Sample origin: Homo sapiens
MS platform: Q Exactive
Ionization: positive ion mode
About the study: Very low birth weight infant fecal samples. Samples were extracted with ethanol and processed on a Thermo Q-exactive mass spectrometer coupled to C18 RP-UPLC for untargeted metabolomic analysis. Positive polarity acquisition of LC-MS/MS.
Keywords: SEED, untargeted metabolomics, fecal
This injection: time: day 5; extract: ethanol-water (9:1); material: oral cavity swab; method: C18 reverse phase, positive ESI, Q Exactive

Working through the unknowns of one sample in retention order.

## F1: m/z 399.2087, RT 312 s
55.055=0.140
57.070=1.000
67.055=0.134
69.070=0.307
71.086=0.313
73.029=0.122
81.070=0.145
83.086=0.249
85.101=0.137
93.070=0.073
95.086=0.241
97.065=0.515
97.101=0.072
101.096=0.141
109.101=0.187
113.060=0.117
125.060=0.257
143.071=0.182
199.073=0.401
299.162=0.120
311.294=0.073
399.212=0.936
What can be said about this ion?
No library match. No confident formula. Small ions: 109.101 C8H13+, 97.101 C7H13+, 95.086 C7H11+, 93.070 C7H9+, 85.101 C6H13+, 83.086 C6H11+, 81.070 C6H9+, 73.029 C3H5O2+, 71.086 C5H11+, 69.070 C5H9+, 67.055 C5H7+, 57.070 C4H9+, 55.055 C4H7+.

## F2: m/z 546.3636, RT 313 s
151.076=0.060 [C9H11O2+]
169.050=0.047 [C8H9O4+]
177.055=0.272 [C10H9O3+]
179.070=0.215 [C10H11O3+]
195.065=0.103 [C10H11O4+]
205.050=0.122 [C11H9O4+]
207.065=0.202 [C11H11O4+]
223.060=0.530 [C11H11O5+]
224.064=0.062
233.045=0.065 [C12H9O5+]
241.071=0.078 [C11H13O6+]
251.055=1.000 [C12H11O6+]
252.058=0.112
269.066=0.394 [C12H13O7+]
270.068=0.046
279.123=0.097 [C15H19O5+]
297.133=0.079 [C15H21O6+]
307.118=0.127
325.128=0.409
326.132=0.070
381.192=0.180
382.195=0.048
What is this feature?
Likely formula C28H48O9 ([M+NH4]+, ion C28H52NO9+). Estimated probability 0.88.

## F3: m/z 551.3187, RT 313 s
57.070=0.083 [C4H9+]
59.050=0.028 [C3H7O+]
59.061=0.018
67.054=0.021 [C5H7+]
71.086=0.078 [C5H11+]
80.948=0.019
81.070=0.020 [C6H9+]
83.086=0.024 [C6H11+]
85.101=0.056 [C6H13+]
87.044=0.046 [C4H7O2+]
89.060=0.106 [C4H9O2+]
95.086=0.061 [C7H11+]
97.101=0.022 [C7H13+]
133.086=0.048 [C6H13O3+]
141.091=0.018 [C8H13O2+]
283.263=0.345 [C18H35O2+]
449.251=0.150
450.254=0.022
451.268=0.023
477.244=0.137 [C24H38NaO8+]
478.245=0.021
551.318=1.000 [precursor]
Best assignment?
Likely formula C28H48O9 ([M+Na]+, ion C28H48NaO9+). Estimated probability 0.74.

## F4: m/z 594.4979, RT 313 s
55.055=0.128 [C4H7+]
57.070=0.045 [C4H9+]
73.065=1.000 [C4H9O+]
74.069=0.031
89.060=0.043
99.008=0.033
145.122=0.150 [C8H17O2+]
180.990=0.062
Which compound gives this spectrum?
Ion formula probably C32H68NO8+. Estimated probability 0.52.
Structure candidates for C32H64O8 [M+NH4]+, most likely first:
  1,6,11,16,21,26,31,36-octaoxacyclotetracontane, C1CCOCCCCOCCCCOCCCCOCCCCOCCCCOCCCCOCCCCOC1: 0.32
  not listed: 0.68

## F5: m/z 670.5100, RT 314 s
57.070=0.043 [C4H9+]
59.050=0.033
71.086=0.041 [C5H11+]
85.101=0.030
87.044=0.038
89.060=0.211 [C4H9O2+]
133.086=0.135 [C6H13O3+]
177.112=0.036
283.263=1.000 [C18H35O2+]
284.266=0.172
Annotation?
Likely CCCCCCCCCCCCCCCC(=O)OCCOCCOCCOCCOCCOCCOCCOCCOCCO or a close isomer (C34H68O11, [M+NH4]+). Class: Fatty Acyls. Estimated probability 0.74.
Structure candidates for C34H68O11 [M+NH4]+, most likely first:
  CCCCCCCCCCCCCCCC(=O)OCCOCCOCCOCCOCCOCCOCCOCCOCCO: 0.74
  not listed: 0.26

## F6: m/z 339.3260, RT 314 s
55.055=0.282 [C4H7+]
57.070=1.000 [C4H9+]
67.055=0.215 [C5H7+]
69.070=0.702 [C5H9+]
71.086=0.779 [C5H11+]
81.070=0.520 [C6H9+]
83.086=0.629 [C6H11+]
85.101=0.600 [C6H13+]
93.070=0.270 [C7H9+]
95.086=0.813 [C7H11+]
97.065=0.219 [C6H9O+]
97.101=0.676 [C7H13+]
107.086=0.277 [C8H11+]
109.101=0.487 [C8H13+]
121.101=0.313 [C9H13+]
135.117=0.355 [C10H15+]
139.112=0.240 [C9H15O+]
149.133=0.368 [C11H17+]
153.128=0.217 [C10H17O+]
163.148=0.222 [C12H19+]
184.890=0.262
303.304=0.228 [C22H39+]
Annotation?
Tentatively 8-hydroxydocosanoic acid, CCCCCCCCCCCCCCC(O)CCCCCCC(=O)O or a related isomer (C22H44O3, [M+H-H2O]+). Class: Fatty Acyls. Estimated probability 0.51.

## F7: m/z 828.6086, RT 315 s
69.070=0.036
81.070=0.036
87.044=0.043 [C4H7O2+]
89.060=0.330 [C4H9O2+]
95.086=0.046 [C7H11+]
133.086=0.196 [C6H13O3+]
177.113=0.048 [C8H17O4+]
184.073=0.044
309.278=1.000 [C20H37O2+]
310.282=0.193
Which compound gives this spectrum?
Tentatively CCCCCCCCC=CCCCCCCCC(=O)OCCOCCOCCOCCOCCOCCOCCOCCOCCOCCOCCOCCO or a related isomer (C42H82O14, [M+NH4]+). Estimated probability 0.69.
Structure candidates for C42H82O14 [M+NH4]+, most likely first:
  CCCCCCCCC=CCCCCCCCC(=O)OCCOCCOCCOCCOCCOCCOCCOCCOCCOCCOCCOCCO: 0.69
  not listed: 0.31

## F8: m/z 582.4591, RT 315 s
57.070=0.042 [C4H9+]
71.086=0.033
89.060=0.127 [C4H9O2+]
133.086=0.068 [C6H13O3+]
283.263=1.000 [C18H35O2+]
284.266=0.178
Annotation?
Likely CCCCCCCCCCCCCCCC(=O)OCCOCCOCCOCCOCCOCCOCCO or a close isomer (C30H60O9, [M+NH4]+). Estimated probability 0.71.
Structure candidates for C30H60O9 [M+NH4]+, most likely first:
  CCCCCCCCCCCCCCCC(=O)OCCOCCOCCOCCOCCOCCOCCO: 0.71
  not listed: 0.29

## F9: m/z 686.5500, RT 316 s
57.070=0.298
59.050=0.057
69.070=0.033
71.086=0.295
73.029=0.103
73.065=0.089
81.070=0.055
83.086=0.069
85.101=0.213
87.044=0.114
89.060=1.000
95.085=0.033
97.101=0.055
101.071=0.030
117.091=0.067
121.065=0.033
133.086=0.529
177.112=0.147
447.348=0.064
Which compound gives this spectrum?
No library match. No confident formula. Small ions: 97.101 C7H13+, 89.060 C4H9O2+, 87.044 C4H7O2+, 85.101 C6H13+, 83.086 C6H11+, 81.070 C6H9+, 73.065 C4H9O+, 73.029 C3H5O2+, 71.086 C5H11+, 59.050 C3H7O+, 57.070 C4H9+.

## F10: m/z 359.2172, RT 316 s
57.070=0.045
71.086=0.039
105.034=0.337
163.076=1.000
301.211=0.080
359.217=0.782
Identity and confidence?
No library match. Tentative formulas, best first: C17H31N2O6+ (score 0.43, explains 92%).

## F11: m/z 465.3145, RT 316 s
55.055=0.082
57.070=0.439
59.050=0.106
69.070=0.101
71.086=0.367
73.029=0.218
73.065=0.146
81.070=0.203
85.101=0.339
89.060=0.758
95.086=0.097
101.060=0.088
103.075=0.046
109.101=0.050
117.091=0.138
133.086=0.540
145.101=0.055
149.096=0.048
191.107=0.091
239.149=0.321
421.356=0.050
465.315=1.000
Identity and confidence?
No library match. No confident formula. Small ions: 145.101 C11H13+, 109.101 C8H13+, 95.086 C7H11+, 89.060 C4H9O2+, 85.101 C6H13+, 81.070 C6H9+, 73.065 C4H9O+, 73.029 C3H5O2+, 71.086 C5H11+, 69.070 C5H9+, 59.050 C3H7O+, 57.070 C4H9+, 55.055 C4H7+.

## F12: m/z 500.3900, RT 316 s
57.070=0.340 [C4H9+]
59.050=0.180 [C3H7O+]
69.070=0.240 [C5H9+]
71.086=0.273 [C5H11+]
81.070=0.493 [C6H9+]
83.086=0.225 [C6H11+]
85.101=0.223 [C6H13+]
87.044=1.000 [C4H7O2+]
95.049=0.213 [C6H7O+]
95.086=0.429 [C7H11+]
97.065=0.190 [C6H9O+]
99.044=0.352 [C5H7O2+]
109.101=0.274 [C8H13+]
125.060=0.337 [C7H9O2+]
143.071=0.190 [C7H11O3+]
145.101=0.231 [C11H13+]
163.112=0.232 [C11H15O+]
191.107=0.493 [C12H15O2+]
209.117=0.372 [C12H17O3+]
239.237=0.282 [C16H31O+]
325.274=0.860 [C20H37O3+]
326.278=0.227
Best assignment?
Likely formula C28H50O6 ([M+NH4]+, ion C28H54NO6+). Estimated probability 0.86.

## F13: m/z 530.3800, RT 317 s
81.070=0.268 [C6H9+]
83.086=0.187 [C6H11+]
95.086=0.407 [C7H11+]
109.101=0.277 [C8H13+]
121.102=0.218 [C9H13+]
133.101=0.170 [C10H13+]
135.117=0.249 [C10H15+]
147.117=0.172 [C11H15+]
149.132=0.179 [C11H17+]
161.133=0.192 [C12H17+]
179.107=0.169 [C11H15O2+]
185.133=0.365 [C14H17+]
189.164=0.222 [C14H21+]
191.180=1.000 [C14H23+]
203.143=0.334 [C14H19O+]
203.179=0.203 [C15H23+]
217.196=0.180 [C16H25+]
219.061=0.372
251.055=0.263
263.164=0.223 [C16H23O3+]
435.325=0.195 [C30H43O2+]
453.337=0.472 [C30H45O3+]
Identity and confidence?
Likely formula C32H48O5 ([M+NH4]+, ion C32H52NO5+). A better scan would help confirm this. Estimated probability 0.72.

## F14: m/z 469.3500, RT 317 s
55.055=0.174 [C4H7+]
57.070=0.693 [C4H9+]
67.055=0.241 [C5H7+]
69.070=0.354 [C5H9+]
71.086=0.392 [C5H11+]
81.070=0.559 [C6H9+]
83.086=1.000 [C6H11+]
85.101=0.284 [C6H13+]
89.060=0.322
93.070=0.190 [C7H9+]
95.086=0.622 [C7H11+]
97.101=0.228 [C7H13+]
107.085=0.112 [C8H11+]
109.101=0.561 [C8H13+]
111.081=0.471 [C7H11O+]
121.101=0.198 [C9H13+]
123.117=0.167 [C9H15+]
157.087=0.112 [C8H13O3+]
175.097=0.443 [C8H15O4+]
327.288=0.114 [C20H39O3+]
401.301=0.688
427.226=0.309
Best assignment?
Ion formula probably C27H49O6+. Estimated probability 0.88.

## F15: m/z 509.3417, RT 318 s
57.070=0.293 [C4H9+]
59.050=0.041 [C3H7O+]
71.086=0.244 [C5H11+]
73.029=0.089 [C3H5O2+]
73.065=0.044 [C4H9O+]
83.086=0.045 [C6H11+]
85.101=0.162 [C6H13+]
89.060=1.000
95.086=0.040
97.101=0.050 [C7H13+]
117.091=0.048 [C6H13O2+]
121.102=0.047 [C9H13+]
133.086=0.465
177.112=0.160
283.175=0.260 [C12H27O7+]
493.410=0.065
509.341=0.399 [precursor]
What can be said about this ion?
Ion formula probably C27H50NaO7+. This ion alone may not settle the call. Estimated probability 0.61.
